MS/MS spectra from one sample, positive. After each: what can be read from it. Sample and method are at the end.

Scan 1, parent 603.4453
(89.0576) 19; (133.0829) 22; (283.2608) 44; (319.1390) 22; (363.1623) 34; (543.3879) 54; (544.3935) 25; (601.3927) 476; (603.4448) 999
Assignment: Tentative composition C31H64NaO9+. This ion alone may not settle the call. Eluted at 5.8 min.

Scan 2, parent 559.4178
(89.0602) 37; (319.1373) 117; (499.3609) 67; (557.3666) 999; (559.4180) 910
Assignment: The ion is C29H60NaO8+. This ion alone may not settle the call. Eluted at 5.8 min.

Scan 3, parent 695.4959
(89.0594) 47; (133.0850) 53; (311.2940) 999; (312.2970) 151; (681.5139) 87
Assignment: Likely CCCCCCCCCCCCCCCCCC(=O)OCCOCCOCCOCCOCCOCCOCCOCCOCC(=O)O or a close isomer (C36H70O12, [M+H]+). Confidence 0.71. Eluted at 6.3 min.
Candidates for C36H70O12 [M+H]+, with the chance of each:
- CCCCCCCCCCCCCCCCCC(=O)OCCOCCOCCOCCOCCOCCOCCOCCOCC(=O)O (71%)
- something else (29%)
Peak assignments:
- 89.0594 C4H9O2+
- 133.0850 C6H13O3+
- 311.2940 C20H39O2+

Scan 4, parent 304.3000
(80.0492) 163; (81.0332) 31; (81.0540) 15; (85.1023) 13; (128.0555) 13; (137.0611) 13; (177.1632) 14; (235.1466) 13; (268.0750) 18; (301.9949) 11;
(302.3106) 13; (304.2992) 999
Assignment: The ion is C21H38N+. A better scan would help confirm this. Confidence 0.95. Eluted at 6.3 min.
Peak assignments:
- 80.0492 C5H6N+
- 177.1632 C13H21+
- 304.2992 C21H38N+ precursor

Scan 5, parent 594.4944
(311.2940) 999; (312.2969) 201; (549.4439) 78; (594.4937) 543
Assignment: Candidate ion formulas, none certain: C32H68NO8+, score 0.54. Eluted at 6.6 min.

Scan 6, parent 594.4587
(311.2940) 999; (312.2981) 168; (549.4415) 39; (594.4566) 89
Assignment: Tentative composition C31H64NO9+. This ion alone may not settle the call. Confidence 0.62. Eluted at 7.0 min.
Peak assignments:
- 311.2940 C20H39O2+
- 594.4566 C31H64NO9+ precursor

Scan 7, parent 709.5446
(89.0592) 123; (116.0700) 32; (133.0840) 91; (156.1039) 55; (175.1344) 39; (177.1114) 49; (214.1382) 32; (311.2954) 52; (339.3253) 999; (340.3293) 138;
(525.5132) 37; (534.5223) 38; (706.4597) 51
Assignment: Tentative composition C38H77O11+. This ion alone may not settle the call. Confidence 0.54. Eluted at 7.0 min.
Peak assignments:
- 339.3253 C22H43O2+

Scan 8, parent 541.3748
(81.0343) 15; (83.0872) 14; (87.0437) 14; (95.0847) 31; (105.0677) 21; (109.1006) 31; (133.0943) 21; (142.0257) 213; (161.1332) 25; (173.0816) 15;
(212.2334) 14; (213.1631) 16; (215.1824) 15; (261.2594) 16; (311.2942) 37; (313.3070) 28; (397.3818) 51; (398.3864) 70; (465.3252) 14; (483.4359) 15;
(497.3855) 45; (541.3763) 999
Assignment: By mass alone: 173.0816 C9H9N4+, 109.1006 C8H13+, 87.0437 C4H7O2+. Eluted at 7.2 min.

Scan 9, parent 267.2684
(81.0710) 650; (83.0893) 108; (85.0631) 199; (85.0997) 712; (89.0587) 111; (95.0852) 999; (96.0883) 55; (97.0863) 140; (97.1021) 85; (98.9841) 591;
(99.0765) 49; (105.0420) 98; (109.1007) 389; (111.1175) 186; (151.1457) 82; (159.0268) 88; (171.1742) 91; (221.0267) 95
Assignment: Tentative composition C18H35O+. This ion alone may not settle the call. Eluted at 7.2 min.

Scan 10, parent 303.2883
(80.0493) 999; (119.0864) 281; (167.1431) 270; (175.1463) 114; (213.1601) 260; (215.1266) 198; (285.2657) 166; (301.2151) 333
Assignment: Tentative composition C18H39O3+. This ion alone may not settle the call. Much of the strong signal is not assigned to this ion. Eluted at 7.3 min.

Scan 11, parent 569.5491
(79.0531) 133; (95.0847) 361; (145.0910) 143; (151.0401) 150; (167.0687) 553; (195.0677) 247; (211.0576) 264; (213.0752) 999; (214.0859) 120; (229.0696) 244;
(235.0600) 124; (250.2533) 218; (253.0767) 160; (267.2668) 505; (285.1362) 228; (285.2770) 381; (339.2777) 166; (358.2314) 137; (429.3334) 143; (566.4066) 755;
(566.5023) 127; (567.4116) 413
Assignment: The ion is C36H73O4+. A better scan would help confirm this. Much of the strong signal is not assigned to this ion. Eluted at 7.3 min.

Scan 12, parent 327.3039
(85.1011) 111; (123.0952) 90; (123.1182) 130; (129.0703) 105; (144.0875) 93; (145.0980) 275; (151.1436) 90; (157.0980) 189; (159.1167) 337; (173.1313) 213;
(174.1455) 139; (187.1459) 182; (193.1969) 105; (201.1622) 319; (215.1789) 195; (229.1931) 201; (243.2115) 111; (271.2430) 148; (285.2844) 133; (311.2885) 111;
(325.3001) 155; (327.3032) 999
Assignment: Tentative composition C24H39+. A better scan would help confirm this. Eluted at 7.5 min.

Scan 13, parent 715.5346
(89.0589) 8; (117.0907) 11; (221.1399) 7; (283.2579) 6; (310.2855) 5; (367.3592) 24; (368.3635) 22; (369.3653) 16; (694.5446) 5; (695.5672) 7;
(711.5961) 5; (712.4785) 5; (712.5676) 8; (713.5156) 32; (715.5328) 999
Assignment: Tentative composition C38H76NaO10+. This ion alone may not settle the call. Eluted at 7.7 min.

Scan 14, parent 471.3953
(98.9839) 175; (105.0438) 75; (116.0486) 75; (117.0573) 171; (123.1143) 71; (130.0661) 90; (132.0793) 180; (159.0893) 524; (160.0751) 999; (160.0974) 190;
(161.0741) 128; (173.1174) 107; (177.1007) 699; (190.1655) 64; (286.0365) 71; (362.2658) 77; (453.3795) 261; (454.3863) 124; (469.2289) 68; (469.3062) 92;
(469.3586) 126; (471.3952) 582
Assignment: Unknown. Eluted at 7.7 min.

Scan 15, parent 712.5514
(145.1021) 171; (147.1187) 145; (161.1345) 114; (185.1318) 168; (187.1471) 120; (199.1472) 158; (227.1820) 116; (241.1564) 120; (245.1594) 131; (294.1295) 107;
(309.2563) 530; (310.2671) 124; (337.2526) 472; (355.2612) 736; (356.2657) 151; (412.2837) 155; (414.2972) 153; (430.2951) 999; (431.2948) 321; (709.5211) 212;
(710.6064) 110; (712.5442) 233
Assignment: Likely formula C44H73NO6 ([M+H]+, ion C44H74NO6+). Class: Steroids and steroid derivatives. Confidence 0.89. Eluted at 8.1 min.
Candidates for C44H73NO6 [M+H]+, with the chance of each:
- CCCCCCCCC=CCCCCCCCC(=O)OC1CCC2(C)C(CCC3C2CC(=O)C2(C)C(C(C)CCC(=O)NCC(=O)O)CCC32)C1 (in silico) (16%)
- something else (84%)
Peak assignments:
- 185.1318 C14H17+
- 187.1471 C14H19+
- 199.1472 C15H19+
- 309.2563 C23H33+
- 337.2526 C24H33O+
- 355.2612 C24H35O2+
- 412.2837 C26H38NO3+
- 430.2951 C26H40NO4+
- 712.5442 C44H74NO6+ precursor

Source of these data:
Source: Homo sapiens
MS platform: maXis
Material: feces (swab extract)
Extract: 90% ethanol
Dataset: AMG 500 09202016
